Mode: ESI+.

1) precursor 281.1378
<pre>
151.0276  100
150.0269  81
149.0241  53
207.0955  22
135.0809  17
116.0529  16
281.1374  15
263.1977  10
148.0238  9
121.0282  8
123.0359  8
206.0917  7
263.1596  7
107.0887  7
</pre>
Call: Ion formula C15H21O5+; adduct and structure open. A better scan would help confirm this. Much of the strong signal is not assigned to this ion. RT = 41 s

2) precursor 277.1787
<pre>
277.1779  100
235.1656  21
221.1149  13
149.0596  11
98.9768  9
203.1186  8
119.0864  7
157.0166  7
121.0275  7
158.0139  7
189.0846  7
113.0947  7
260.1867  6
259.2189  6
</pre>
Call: Ion formula probably C15H26NaO3+. A better scan would help confirm this. RT = 57 s

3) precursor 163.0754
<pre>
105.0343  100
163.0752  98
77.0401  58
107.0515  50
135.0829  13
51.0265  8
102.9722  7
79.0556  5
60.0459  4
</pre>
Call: Ion formula C10H11O2+; adduct and structure open. A better scan would help confirm this. RT = 56 s

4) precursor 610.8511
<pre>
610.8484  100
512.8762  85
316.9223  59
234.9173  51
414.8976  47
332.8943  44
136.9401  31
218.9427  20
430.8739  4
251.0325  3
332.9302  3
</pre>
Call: Likely inorganic or metal-containing ion. RT = 28 s

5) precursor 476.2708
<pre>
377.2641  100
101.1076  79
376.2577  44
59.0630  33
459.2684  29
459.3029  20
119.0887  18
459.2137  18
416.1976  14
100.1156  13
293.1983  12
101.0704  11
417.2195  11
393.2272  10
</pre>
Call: Small ions: 101.1076 C5H13N2+, 101.0704 C4H9N2O+. Formula: undetermined. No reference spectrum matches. RT = 44 s

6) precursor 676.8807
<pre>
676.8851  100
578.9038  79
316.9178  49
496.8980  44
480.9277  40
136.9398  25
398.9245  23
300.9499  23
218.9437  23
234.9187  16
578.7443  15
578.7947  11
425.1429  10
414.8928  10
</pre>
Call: Likely inorganic or metal-containing ion. RT = 28 s

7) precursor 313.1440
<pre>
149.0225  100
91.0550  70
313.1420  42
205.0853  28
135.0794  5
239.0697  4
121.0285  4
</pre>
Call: Likely Benzyl butyl phthalate, CCCCOC(=O)c1ccccc1C(=O)OCc1ccccc1 or a close isomer (C19H20O4, [M+H]+). Likely class: Benzene and substituted derivatives. RT = 63 s.
Possible structures for C19H20O4 [M+H]+ (probability): Benzyl butyl phthalate, CCCCOC(=O)c1ccccc1C(=O)OCc1ccccc1 (72%); something else (28%)
Peak assignments: 313.1420: precursor; 239.0697: C15H11O3+ (loss of C4H10O); 205.0853: C12H13O3+; 149.0225: C8H5O3+; 91.0550: C7H7+

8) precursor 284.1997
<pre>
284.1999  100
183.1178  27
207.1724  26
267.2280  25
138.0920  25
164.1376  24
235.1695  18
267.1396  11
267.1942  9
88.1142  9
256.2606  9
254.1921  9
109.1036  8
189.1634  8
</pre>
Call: Small ions: 138.0920 C8H12NO+. Formula: undetermined. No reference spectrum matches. RT = 60 s

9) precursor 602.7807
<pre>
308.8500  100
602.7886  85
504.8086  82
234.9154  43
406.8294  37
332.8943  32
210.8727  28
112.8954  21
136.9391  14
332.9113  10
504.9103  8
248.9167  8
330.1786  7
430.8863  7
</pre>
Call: Likely inorganic or metal-containing ion. RT = 28 s

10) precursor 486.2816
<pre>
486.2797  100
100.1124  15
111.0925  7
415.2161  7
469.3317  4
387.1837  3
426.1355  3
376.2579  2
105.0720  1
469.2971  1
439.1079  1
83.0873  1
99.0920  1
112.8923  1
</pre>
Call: Small ions: 111.0925 C6H11N2+, 100.1124 C6H14N+, 99.0920 C5H11N2+. Formula: undetermined. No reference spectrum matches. RT = 32 s

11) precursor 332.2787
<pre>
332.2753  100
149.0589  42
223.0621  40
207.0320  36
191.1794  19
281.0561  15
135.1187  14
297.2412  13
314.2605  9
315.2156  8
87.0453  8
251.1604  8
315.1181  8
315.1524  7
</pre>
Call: Likely siloxane background ion. RT = 55 s

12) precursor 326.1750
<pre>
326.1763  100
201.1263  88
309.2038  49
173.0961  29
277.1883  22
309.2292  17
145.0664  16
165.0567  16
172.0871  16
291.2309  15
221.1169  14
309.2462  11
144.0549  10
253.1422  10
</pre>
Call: Ion formula probably C20H24NO3+. A better scan would help confirm this. RT = 60 s

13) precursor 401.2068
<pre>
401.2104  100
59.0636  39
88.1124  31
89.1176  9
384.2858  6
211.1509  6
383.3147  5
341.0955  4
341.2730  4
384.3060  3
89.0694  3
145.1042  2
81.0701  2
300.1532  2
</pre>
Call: Ion formula probably C22H29N2O5+. Another ion of the same compound would help confirm this. RT = 61 s

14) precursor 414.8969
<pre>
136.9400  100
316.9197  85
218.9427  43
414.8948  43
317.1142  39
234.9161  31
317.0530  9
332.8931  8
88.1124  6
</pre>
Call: Likely inorganic or metal-containing ion. RT = 29 s

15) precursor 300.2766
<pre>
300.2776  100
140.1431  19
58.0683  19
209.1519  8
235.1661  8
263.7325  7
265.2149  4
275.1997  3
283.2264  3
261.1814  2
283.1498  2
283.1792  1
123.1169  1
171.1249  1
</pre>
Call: Formula: undetermined. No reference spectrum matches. RT = 47 s

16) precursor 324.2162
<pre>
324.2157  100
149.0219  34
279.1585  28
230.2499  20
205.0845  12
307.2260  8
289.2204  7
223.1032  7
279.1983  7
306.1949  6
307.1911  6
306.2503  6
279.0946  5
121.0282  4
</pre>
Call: Ion formula probably C18H30NO4+. RT = 55 s

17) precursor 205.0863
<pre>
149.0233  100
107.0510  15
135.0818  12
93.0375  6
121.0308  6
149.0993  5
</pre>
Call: [M+H-H2O]+ of C12H14O4; best candidate, uncertain: Monobutyl phthalate, CCCCOC(=O)c1ccccc1C(=O)O. RT = 62 s.
Possible structures for C12H14O4 [M+H-H2O]+ (probability): Monobutyl phthalate, CCCCOC(=O)c1ccccc1C(=O)O (59%); something else (41%)
Peak assignments: 149.0233: C8H5O3+ (loss of C4H8)

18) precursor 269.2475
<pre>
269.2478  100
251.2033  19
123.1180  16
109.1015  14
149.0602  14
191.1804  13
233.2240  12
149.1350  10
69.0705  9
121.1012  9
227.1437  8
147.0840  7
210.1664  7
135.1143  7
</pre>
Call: Ion formula probably C17H33O2+. RT = 62 s

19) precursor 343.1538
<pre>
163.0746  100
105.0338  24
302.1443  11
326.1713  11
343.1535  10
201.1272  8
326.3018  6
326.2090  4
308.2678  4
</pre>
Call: Likely Di(propylene glycol) dibenzoate, CC(COCC(C)OC(=O)c1ccccc1)OC(=O)c1ccccc1 or a close isomer (C20H22O5, [M+H]+). A better scan would help confirm this. RT = 58 s.
Possible structures for C20H22O5 [M+H]+ (probability): Di(propylene glycol) dibenzoate, CC(COCC(C)OC(=O)c1ccccc1)OC(=O)c1ccccc1 (42%); 2-(2-benzoyloxypropoxy)propyl benzoate, CC(COC(=O)c1ccccc1)OCC(C)OC(=O)c1ccccc1 (6%); 3-(3-benzoyloxypropoxy)propyl benzoate, O=C(OCCCOCCCOC(=O)c1ccccc1)c1ccccc1 (5%); something else (47%)
Peak assignments: 343.1535: precursor; 201.1272: C14H17O+; 163.0746: C10H11O2+; 105.0338: C7H5O+

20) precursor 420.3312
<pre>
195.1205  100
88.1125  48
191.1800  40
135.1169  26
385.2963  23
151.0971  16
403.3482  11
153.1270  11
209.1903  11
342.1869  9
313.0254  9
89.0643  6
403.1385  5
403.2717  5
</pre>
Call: Ion formula probably C22H46NO6+. A better scan would help confirm this. RT = 48 s.
Peak assignments: 385.2963: C22H41O5+ (loss of H2O + NH3); 209.1903: C14H25O+; 191.1800: C14H23+; 153.1270: C10H17O+; 151.0971: C6H15O4+; 135.1169: C10H15+

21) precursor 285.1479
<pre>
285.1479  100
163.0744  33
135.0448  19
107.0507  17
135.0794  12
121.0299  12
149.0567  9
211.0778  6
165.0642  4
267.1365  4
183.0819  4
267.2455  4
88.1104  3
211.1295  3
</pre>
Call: Ion formula probably C18H21O3+. A better scan would help confirm this. RT = 52 s

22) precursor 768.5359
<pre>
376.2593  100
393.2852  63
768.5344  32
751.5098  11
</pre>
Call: Ion formula probably C42H70N7O6+. Another ion of the same compound would help confirm this. RT = 45 s.
Peak assignments: 768.5344: precursor; 751.5098: C42H67N6O6+ (loss of NH3); 393.2852: C21H37N4O3+; 376.2593: C21H34N3O3+

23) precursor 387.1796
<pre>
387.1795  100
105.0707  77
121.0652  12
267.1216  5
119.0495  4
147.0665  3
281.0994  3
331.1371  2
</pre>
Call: C22H27O6+; most likely C22H26O6 as [M+H]+. No structure assigned. RT = 39 s.
Possible structures for C22H26O6 [M+H]+ (probability): Cc1ccc(C2OC3COC(c4ccc(C)cc4)OC3C(C(O)CO)O2)cc1 (51%); Cc1ccc(C2OCC(C3OC(c4ccc(C)cc4)OC3C(O)CO)O2)cc1 (5%); Cc1ccc(C2OCC(C(O)C(O)C3COC(c4ccc(C)cc4)O3)O2)cc1 (4%); something else (40%)
Peak assignments: 387.1795: precursor; 267.1216: C14H19O5+; 121.0652: C8H9O+; 119.0495: C8H7O+; 105.0707: C8H9+

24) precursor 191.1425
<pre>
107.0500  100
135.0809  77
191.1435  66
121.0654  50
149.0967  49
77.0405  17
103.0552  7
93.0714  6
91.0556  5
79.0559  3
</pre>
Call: C13H19O+; most likely C13H18O as [M+H]+. No structure assigned. RT = 41 s.
Peak assignments: 191.1435: precursor; 149.0967: C10H13O+ (loss of C3H6); 135.0809: C9H11O+ (loss of C4H8); 121.0654: C8H9O+ (loss of C5H10); 107.0500: C7H7O+ (loss of C6H12); 103.0552: C8H7+ (loss of C5H12O)

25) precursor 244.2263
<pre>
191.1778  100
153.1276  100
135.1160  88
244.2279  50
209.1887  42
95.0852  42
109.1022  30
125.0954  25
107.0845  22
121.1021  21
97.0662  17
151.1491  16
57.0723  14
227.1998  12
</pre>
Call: Ion formula probably C14H30NO2+. A better scan would help confirm this. RT = 54 s

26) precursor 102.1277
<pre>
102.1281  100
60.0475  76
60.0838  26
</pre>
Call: Ion formula probably C6H16N+. RT = 54 s

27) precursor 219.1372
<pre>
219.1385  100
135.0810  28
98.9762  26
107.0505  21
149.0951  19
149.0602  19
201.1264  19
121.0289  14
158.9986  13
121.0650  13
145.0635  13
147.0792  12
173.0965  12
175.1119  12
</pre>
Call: C14H19O2+; most likely C14H18O2 as [M+H]+. No structure assigned. RT = 44 s

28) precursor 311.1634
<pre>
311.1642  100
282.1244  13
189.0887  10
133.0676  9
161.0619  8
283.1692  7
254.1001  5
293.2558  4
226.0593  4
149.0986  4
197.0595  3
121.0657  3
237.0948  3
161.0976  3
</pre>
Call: Ion formula probably C20H23O3+. A better scan would help confirm this. RT = 57 s

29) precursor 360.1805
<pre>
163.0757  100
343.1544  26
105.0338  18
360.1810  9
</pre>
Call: Tentatively Di(propylene glycol) dibenzoate, CC(COCC(C)OC(=O)c1ccccc1)OC(=O)c1ccccc1 or a related isomer (C20H22O5, [M+NH4]+). RT = 58 s.
Possible structures for C20H22O5 [M+NH4]+ (probability): Di(propylene glycol) dibenzoate, CC(COCC(C)OC(=O)c1ccccc1)OC(=O)c1ccccc1 (40%); 3-(3-benzoyloxypropoxy)propyl benzoate, O=C(OCCCOCCCOC(=O)c1ccccc1)c1ccccc1 (8%); 2-(2-benzoyloxypropoxy)propyl benzoate, CC(COC(=O)c1ccccc1)OCC(C)OC(=O)c1ccccc1 (4%); 2-(1-benzoyloxypropan-2-yloxy)propyl benzoate, CC(COC(=O)c1ccccc1)OC(C)COC(=O)c1ccccc1 (3%); something else (45%)
Peak assignments: 360.1810: precursor; 343.1544: C20H23O5+ (loss of NH3); 163.0757: C10H11O2+; 105.0338: C7H5O+

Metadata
Organism or sample type: Mus musculus
Sample: treatment: high-fat diet plus streptozotocin; material: dorsal root ganglia; time: 24 weeks of age; strain: C57BL/6
Data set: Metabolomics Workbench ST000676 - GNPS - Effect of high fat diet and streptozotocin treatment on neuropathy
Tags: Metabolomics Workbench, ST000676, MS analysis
